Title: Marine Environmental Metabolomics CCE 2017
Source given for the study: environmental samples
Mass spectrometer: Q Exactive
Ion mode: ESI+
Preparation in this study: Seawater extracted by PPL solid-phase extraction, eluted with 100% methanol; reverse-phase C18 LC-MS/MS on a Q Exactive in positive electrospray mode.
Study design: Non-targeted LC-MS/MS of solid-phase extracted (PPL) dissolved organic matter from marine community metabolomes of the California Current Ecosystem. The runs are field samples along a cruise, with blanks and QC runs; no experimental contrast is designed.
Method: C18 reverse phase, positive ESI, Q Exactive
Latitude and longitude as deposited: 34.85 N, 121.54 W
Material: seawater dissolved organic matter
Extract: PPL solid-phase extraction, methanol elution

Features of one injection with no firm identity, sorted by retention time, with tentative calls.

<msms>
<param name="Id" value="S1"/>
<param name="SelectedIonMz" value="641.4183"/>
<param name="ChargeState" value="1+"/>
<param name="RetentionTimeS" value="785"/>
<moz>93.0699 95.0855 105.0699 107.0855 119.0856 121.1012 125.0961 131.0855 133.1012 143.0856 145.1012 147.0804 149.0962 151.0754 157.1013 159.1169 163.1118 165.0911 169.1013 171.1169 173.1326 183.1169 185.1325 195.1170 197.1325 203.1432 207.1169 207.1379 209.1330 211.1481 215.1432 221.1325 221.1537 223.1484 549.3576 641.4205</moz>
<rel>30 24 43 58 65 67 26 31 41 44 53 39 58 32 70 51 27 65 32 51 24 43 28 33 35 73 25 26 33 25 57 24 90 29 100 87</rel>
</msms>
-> Ion formula C42H57O5+; adduct and structure open. Likely class: Prenol lipids.
Structure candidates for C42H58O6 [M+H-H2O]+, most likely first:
Fucoxanthin, CC(=O)OC1CC(C)(C)C(=C=CC(C)=CC=CC(C)=CC=CC=C(C)C=CC=C(C)C(=O)CC23OC2(C)CC(O)CC3(C)C)C(C)(O)C1 23%
not listed 77%
Fragment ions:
m/z 641.4205 precursor
m/z 549.3576 C35H49O5+ (C7H8 lost)
m/z 223.1484 C17H19+
m/z 221.1537 C14H21O2+
m/z 221.1325 C17H17+
m/z 215.1432 C15H19O+
m/z 211.1481 C16H19+
m/z 209.1330 C16H17+
m/z 207.1379 C13H19O2+
m/z 207.1169 C16H15+
m/z 203.1432 C14H19O+
m/z 197.1325 C15H17+
m/z 195.1170 C15H15+
m/z 185.1325 C14H17+
m/z 183.1169 C14H15+
m/z 173.1326 C13H17+
m/z 171.1169 C13H15+
m/z 169.1013 C13H13+
m/z 165.0911 C10H13O2+
m/z 163.1118 C11H15O+
m/z 159.1169 C12H15+
m/z 151.0754 C9H11O2+
m/z 149.0962 C10H13O+
m/z 147.0804 C10H11O+
m/z 143.0856 C11H11+
m/z 133.1012 C10H13+
m/z 131.0855 C10H11+
m/z 125.0961 C8H13O+
m/z 121.1012 C9H13+
m/z 119.0856 C9H11+
m/z 107.0855 C8H11+
m/z 105.0699 C8H9+
m/z 95.0855 C7H11+
m/z 93.0699 C7H9+

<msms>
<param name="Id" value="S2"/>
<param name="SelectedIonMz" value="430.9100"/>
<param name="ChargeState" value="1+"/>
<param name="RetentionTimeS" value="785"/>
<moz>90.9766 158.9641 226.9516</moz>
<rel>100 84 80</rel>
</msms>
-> Reads as inorganic or metal-containing ion.

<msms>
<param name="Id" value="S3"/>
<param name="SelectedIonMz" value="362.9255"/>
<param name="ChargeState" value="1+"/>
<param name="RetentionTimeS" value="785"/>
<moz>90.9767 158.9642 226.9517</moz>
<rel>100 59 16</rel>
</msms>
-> Probably not a sample metabolite as such: salt cluster ion, C5H5O10Na6+.

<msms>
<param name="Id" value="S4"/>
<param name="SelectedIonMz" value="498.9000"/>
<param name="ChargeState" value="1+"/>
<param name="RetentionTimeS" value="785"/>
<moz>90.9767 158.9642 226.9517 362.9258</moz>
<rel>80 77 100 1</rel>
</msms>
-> Probably not a sample metabolite as such: salt cluster ion, C7H3O10F6Na6+.

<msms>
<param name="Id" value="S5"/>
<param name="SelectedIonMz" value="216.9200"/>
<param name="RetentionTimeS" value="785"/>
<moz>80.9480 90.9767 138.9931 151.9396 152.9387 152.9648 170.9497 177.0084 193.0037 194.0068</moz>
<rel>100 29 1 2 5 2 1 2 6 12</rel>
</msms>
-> Reads as inorganic or metal-containing ion.

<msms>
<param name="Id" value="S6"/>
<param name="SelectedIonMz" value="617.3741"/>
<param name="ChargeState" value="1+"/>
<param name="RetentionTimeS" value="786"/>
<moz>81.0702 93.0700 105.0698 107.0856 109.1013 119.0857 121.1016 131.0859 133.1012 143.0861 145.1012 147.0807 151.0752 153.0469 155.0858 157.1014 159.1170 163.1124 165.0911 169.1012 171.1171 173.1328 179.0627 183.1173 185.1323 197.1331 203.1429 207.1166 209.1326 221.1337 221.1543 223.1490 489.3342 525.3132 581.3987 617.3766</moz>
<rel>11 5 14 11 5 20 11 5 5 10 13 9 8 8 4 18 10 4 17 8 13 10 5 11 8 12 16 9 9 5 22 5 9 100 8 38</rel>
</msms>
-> Fragments with one fitting formula: 173.1328 C13H17+, 171.1171 C13H15+, 169.1012 C13H13+, 159.1170 C12H15+, 143.0861 C11H11+, 121.1016 C9H13+, 119.0857 C9H11+, 107.0856 C8H11+, 105.0698 C8H9+, 81.0702 C6H9+. No formula scored well. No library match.

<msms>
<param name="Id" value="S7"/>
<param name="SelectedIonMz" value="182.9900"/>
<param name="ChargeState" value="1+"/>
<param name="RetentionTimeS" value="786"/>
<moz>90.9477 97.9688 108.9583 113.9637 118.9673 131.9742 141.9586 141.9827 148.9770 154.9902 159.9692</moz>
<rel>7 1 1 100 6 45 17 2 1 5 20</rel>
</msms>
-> Reads as inorganic or metal-containing ion.

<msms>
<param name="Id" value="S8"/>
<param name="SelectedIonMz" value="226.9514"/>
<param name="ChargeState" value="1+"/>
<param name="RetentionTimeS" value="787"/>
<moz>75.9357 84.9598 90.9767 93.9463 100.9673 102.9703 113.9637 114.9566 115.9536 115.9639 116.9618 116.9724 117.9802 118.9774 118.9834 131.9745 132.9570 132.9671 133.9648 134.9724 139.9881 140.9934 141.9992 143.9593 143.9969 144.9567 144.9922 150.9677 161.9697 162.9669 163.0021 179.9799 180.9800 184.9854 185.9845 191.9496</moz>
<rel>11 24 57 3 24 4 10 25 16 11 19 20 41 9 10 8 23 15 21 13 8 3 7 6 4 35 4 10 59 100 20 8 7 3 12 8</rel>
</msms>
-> Reads as inorganic or metal-containing ion.

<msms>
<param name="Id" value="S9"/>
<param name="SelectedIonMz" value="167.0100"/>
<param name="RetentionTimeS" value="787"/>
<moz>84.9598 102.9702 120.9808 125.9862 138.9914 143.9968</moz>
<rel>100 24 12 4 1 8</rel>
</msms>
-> Probably not a sample metabolite as such: calcium adduct ion, CaC3H8N2O2Na+.

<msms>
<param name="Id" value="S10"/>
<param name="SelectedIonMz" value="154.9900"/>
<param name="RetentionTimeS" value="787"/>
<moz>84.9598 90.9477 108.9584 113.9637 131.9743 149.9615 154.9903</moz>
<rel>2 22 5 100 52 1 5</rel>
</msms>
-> Reads as inorganic or metal-containing ion.

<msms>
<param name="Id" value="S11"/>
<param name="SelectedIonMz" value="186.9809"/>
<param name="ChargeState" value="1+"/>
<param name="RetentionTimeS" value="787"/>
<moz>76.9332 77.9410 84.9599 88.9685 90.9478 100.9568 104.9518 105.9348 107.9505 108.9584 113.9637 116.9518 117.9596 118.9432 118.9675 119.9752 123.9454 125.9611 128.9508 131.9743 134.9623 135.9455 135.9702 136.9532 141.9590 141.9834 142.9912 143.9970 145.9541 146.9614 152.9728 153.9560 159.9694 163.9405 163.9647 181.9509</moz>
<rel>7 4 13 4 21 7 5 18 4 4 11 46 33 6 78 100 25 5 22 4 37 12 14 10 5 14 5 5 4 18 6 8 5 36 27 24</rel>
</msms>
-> Reads as inorganic or metal-containing ion.

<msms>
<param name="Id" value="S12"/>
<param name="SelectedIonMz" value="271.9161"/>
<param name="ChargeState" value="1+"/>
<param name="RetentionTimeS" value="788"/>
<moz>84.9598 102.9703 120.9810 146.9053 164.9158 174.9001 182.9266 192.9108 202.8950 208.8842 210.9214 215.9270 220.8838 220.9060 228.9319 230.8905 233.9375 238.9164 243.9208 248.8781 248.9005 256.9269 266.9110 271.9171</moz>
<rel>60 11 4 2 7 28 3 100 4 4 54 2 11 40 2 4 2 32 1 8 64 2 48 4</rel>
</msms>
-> Reads as inorganic or metal-containing ion.

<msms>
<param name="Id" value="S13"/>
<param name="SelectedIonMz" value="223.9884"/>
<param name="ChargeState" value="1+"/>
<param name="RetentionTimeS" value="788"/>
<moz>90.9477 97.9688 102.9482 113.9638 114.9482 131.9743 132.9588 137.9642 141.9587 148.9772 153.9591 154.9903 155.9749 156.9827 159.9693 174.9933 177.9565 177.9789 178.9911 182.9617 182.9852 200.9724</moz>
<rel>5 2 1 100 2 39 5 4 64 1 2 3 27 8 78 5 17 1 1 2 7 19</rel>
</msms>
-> Reads as inorganic or metal-containing ion.

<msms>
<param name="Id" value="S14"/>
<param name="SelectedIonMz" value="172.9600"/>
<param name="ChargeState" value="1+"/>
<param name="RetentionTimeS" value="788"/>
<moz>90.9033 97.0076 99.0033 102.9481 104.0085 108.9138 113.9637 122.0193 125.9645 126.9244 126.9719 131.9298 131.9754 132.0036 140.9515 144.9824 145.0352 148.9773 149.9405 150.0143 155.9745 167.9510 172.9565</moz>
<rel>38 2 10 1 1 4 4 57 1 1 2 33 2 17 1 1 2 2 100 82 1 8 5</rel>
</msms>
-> Reads as inorganic or metal-containing ion.

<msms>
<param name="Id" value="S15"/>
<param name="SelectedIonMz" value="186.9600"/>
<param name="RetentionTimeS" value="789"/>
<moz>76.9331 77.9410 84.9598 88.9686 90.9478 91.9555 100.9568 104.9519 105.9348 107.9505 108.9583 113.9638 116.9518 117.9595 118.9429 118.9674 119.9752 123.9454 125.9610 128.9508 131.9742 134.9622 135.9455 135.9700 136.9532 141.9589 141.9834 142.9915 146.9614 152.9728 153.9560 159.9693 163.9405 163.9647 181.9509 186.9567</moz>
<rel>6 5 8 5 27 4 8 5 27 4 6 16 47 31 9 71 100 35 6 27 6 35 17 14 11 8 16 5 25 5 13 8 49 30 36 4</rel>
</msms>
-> Reads as inorganic or metal-containing ion.

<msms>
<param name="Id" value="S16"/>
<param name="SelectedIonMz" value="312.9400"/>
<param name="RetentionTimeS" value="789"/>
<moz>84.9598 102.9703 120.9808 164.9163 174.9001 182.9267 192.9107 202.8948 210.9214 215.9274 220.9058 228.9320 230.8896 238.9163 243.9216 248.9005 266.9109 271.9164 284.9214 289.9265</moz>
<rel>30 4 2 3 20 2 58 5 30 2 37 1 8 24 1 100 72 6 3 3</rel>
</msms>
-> Reads as inorganic or metal-containing ion.
